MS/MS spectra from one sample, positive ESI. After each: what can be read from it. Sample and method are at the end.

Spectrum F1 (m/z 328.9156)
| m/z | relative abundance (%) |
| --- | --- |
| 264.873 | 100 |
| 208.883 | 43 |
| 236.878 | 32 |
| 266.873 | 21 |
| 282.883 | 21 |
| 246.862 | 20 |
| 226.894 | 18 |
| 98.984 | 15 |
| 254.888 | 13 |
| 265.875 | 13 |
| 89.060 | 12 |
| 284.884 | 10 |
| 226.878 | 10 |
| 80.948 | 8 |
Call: Likely inorganic or metal-containing ion. (p = 0.80). RT 8.8 min.

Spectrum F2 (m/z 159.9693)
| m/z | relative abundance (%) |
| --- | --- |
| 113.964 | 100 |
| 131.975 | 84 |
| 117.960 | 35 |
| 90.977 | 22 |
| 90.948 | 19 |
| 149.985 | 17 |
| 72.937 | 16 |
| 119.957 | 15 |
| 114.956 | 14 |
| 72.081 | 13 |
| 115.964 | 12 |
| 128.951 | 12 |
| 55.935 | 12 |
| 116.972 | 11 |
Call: Likely inorganic or metal-containing ion. (p = 0.80). RT 8.7 min.

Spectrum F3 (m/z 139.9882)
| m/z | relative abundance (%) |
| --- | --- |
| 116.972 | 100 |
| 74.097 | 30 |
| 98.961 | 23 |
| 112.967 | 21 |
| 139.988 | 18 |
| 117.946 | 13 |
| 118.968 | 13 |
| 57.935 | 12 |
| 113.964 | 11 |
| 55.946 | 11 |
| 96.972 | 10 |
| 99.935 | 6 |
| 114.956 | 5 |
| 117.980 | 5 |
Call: Likely inorganic or metal-containing ion. (p = 0.80). RT 8.7 min.

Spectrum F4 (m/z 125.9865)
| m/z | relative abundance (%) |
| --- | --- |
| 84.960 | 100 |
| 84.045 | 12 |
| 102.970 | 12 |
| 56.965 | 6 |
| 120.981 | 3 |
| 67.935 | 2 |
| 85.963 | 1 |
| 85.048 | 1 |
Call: Probably not a sample metabolite as such: calcium adduct ion, CaC3H4NO2+. (p = 0.65). RT 8.8 min.

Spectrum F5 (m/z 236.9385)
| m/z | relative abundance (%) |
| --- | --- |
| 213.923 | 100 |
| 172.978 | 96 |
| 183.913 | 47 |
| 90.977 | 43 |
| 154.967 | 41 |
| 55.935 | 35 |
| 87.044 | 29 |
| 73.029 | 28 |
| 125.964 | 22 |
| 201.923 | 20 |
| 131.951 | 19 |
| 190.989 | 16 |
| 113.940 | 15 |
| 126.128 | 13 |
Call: Likely inorganic or metal-containing ion. (p = 0.80). RT 9.0 min.

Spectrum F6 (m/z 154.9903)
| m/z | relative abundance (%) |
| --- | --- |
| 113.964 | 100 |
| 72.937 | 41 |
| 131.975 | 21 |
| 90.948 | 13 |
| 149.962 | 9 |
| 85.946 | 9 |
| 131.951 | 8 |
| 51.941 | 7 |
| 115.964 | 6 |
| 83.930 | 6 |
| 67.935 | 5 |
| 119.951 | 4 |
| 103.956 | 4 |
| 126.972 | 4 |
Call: Likely inorganic or metal-containing ion. (p = 0.80). RT 8.8 min.

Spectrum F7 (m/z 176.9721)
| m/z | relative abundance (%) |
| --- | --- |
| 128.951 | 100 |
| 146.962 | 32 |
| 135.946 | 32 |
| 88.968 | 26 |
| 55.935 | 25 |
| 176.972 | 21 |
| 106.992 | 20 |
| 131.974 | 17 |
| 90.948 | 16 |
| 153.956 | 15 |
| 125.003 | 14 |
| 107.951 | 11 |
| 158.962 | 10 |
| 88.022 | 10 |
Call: Likely inorganic or metal-containing ion. (p = 0.80). RT 8.9 min.

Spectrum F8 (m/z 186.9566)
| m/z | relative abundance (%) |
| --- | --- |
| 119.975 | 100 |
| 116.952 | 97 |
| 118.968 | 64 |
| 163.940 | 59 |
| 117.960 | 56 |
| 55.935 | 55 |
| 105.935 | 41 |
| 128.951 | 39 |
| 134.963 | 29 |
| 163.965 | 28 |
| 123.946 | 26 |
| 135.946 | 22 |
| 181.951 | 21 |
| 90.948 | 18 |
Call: Likely inorganic or metal-containing ion. (p = 0.80). RT 8.9 min.

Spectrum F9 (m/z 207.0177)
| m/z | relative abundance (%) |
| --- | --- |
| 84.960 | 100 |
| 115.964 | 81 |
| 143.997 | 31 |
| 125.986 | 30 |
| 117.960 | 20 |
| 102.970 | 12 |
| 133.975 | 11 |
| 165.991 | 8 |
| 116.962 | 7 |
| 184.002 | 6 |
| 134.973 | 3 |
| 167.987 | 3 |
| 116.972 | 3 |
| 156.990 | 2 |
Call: Likely inorganic or metal-containing ion. (p = 0.80). RT 8.7 min.

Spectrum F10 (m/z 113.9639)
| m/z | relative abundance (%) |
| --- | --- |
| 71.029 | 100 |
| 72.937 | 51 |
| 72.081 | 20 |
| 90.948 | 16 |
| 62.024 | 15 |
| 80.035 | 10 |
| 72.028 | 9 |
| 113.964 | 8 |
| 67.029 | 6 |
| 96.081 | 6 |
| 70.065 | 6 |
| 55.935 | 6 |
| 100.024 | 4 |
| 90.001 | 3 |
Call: Probably not a sample metabolite as such: iron adduct ion, FeC2H4NO+. A better scan would help confirm this. (p = 0.95). RT 9.0 min.

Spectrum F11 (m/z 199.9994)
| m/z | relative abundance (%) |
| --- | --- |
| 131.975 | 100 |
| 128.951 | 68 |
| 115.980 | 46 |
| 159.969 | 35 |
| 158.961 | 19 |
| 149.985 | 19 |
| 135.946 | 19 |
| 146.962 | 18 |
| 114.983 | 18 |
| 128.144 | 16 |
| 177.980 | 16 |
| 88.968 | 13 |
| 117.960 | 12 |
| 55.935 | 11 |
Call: Likely inorganic or metal-containing ion. (p = 0.80). RT 8.7 min.

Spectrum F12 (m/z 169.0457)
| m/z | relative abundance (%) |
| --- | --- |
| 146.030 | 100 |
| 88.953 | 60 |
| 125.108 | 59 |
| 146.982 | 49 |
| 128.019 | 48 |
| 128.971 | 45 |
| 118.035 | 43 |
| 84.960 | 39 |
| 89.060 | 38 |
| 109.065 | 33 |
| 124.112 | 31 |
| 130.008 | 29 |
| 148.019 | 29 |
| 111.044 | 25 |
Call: Low-mass fragments fit 89.060 C4H9O2+. Often a marker: 89.060 (polyethylene glycol unit); isomers are possible. RT 8.9 min.

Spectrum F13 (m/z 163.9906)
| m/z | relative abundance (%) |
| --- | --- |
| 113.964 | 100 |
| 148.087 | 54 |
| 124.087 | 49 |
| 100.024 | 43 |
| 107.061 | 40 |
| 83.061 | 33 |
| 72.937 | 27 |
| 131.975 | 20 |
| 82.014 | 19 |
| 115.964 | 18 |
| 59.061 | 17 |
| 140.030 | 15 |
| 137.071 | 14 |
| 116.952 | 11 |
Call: Probably not a sample metabolite as such: iron adduct ion, FeC5H6N3+. (p = 0.80). RT 8.8 min.

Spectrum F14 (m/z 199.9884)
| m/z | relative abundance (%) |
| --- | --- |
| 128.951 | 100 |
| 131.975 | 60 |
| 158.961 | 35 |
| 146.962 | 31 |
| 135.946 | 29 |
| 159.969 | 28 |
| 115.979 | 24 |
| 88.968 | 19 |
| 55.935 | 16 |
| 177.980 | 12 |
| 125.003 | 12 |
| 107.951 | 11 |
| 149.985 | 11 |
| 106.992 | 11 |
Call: Likely inorganic or metal-containing ion. (p = 0.80). RT 8.8 min.

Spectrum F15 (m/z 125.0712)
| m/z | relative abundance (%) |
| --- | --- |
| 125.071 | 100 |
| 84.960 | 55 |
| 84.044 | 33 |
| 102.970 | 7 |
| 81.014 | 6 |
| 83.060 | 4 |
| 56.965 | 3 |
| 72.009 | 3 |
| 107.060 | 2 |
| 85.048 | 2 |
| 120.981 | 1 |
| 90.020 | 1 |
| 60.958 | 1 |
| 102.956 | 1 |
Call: Ion formula probably C6H9N2O+. RT 8.7 min.

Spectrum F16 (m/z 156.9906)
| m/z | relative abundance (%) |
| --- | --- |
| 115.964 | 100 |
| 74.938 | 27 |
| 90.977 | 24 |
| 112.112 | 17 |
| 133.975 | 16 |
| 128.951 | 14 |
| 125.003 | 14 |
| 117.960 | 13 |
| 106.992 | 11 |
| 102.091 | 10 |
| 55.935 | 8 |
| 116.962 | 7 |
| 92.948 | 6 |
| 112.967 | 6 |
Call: Likely inorganic or metal-containing ion. A better scan would help confirm this. (p = 0.78). RT 8.7 min.

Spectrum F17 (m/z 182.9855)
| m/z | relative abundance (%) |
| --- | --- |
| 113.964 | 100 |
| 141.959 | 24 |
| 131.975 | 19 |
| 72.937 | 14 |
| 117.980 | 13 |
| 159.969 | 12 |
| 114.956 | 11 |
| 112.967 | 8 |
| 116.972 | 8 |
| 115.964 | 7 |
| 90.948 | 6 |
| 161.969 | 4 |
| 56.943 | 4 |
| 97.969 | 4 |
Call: Likely inorganic or metal-containing ion. (p = 0.80). RT 8.8 min.

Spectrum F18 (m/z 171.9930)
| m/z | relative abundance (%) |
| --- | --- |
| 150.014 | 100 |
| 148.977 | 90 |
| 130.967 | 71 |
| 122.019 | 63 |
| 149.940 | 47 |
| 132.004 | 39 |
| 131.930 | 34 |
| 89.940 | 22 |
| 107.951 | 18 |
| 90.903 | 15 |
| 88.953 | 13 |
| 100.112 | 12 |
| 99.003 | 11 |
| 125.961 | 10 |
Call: Likely inorganic or metal-containing ion. (p = 0.80). RT 8.8 min.

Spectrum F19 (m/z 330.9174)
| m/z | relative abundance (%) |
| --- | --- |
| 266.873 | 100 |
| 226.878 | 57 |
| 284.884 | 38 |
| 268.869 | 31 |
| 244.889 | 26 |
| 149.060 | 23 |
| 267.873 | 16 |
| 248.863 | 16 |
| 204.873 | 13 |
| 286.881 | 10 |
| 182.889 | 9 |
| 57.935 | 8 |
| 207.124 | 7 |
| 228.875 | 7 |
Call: Likely inorganic or metal-containing ion. (p = 0.80). RT 8.8 min.

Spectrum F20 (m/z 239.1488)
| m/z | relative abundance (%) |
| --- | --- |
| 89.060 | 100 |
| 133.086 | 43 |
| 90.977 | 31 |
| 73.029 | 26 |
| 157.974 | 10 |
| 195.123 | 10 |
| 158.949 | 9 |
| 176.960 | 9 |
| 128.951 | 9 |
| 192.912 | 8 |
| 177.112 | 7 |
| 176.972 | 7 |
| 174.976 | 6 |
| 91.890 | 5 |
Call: [M+H]+ of C10H22O6, probably pentaethylene glycol, OCCOCCOCCOCCOCCO. Class: Organooxygen compounds. A better scan would help confirm this. (p = 0.85). RT 8.8 min.
Annotated peaks: 73.029 C3H5O2+ (loss of C7H18O4); 89.060 C4H9O2+ from *CCOCCO; 133.086 C6H13O3+ from *CCOCCOCCO; 177.112 C8H17O4+ from *CCOCCOCCOCCO; 195.123 C8H19O5+ (loss of C2H4O)
Chance of each structure for C10H22O6 [M+H]+: pentaethylene glycol, OCCOCCOCCOCCOCCO, p=0.85; other, p=0.15

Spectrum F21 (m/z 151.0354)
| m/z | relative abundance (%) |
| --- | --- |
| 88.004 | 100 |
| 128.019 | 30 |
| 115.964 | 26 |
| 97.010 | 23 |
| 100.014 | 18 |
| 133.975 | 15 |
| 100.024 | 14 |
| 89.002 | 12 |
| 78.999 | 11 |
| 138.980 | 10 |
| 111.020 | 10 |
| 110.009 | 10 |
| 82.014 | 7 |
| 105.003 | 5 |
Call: Probably not a sample metabolite as such: magnesium adduct ion, MgC5H7N2O2+. A better scan would help confirm this. (p = 0.77). RT 8.7 min.

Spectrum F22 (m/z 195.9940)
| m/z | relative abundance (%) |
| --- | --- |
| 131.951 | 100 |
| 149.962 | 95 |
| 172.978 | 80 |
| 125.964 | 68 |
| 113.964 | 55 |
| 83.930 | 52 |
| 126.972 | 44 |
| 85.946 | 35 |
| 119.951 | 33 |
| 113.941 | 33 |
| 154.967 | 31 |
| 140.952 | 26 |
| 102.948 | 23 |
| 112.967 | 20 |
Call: Likely inorganic or metal-containing ion. (p = 0.80). RT 8.7 min.

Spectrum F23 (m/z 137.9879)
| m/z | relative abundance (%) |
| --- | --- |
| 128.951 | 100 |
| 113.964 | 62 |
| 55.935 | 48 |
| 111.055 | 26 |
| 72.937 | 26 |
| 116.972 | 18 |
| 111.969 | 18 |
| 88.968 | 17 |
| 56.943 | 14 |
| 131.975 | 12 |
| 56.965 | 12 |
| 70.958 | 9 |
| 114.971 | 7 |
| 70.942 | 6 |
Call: Likely inorganic or metal-containing ion. (p = 0.80). RT 9.1 min.

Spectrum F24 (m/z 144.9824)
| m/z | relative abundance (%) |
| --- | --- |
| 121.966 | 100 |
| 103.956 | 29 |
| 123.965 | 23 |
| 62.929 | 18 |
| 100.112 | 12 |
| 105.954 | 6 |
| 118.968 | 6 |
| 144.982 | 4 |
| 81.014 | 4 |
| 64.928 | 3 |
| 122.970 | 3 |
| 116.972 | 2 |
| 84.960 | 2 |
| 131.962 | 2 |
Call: Likely inorganic or metal-containing ion. (p = 0.80). RT 8.7 min.

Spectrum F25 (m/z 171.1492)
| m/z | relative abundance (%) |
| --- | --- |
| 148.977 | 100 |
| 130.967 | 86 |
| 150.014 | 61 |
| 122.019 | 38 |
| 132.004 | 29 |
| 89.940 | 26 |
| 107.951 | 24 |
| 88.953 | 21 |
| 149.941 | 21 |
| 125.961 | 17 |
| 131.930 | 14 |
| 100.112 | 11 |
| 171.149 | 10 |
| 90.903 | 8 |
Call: Ion formula probably C9H19N2O+. A better scan would help confirm this. Much of the strong signal is not assigned to this ion. RT 8.9 min.

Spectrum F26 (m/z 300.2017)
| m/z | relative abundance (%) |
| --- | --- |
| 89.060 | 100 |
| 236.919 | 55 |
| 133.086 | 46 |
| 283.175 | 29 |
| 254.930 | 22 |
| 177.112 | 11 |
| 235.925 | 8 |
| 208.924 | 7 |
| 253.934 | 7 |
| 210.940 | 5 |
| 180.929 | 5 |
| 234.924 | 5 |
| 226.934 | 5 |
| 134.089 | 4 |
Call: Ion formula probably C12H30NO7+. A better scan would help confirm this. (p = 0.75). RT 8.7 min.
Annotated peaks: 89.060 C4H9O2+; 133.086 C6H13O3+ (loss of C6H17NO4); 283.175 C12H27O7+ (loss of NH3)
Chance of each structure for C12H26O7 [M+NH4]+: Hexaethylene glycol, OCCOCCOCCOCCOCCOCCO, p=0.24; other, p=0.76

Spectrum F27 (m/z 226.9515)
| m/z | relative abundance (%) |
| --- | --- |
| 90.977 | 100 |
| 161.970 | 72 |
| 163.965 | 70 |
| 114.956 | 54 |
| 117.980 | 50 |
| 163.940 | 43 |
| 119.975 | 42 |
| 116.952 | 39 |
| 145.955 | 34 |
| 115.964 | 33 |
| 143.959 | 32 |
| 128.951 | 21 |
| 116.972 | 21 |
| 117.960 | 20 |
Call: Likely inorganic or metal-containing ion. (p = 0.80). RT 8.8 min.

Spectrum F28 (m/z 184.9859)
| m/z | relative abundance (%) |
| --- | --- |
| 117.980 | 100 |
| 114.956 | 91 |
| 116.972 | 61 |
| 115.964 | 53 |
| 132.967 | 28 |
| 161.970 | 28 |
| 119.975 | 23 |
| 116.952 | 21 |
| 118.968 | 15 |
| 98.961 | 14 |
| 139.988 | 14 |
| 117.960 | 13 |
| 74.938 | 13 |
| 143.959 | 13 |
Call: Likely inorganic or metal-containing ion. (p = 0.80). RT 8.7 min.

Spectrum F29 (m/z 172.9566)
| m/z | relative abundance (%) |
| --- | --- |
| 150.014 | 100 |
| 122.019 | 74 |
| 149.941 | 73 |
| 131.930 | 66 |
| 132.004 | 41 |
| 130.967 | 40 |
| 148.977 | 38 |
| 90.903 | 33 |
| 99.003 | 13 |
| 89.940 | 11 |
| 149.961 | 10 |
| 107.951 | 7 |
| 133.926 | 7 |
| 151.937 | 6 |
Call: Likely inorganic or metal-containing ion. (p = 0.80). RT 8.8 min.

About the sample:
Acquired on: Q Exactive
Study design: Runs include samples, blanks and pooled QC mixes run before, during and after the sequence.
Dataset: Laboratory UC Berkeley Metabolomics
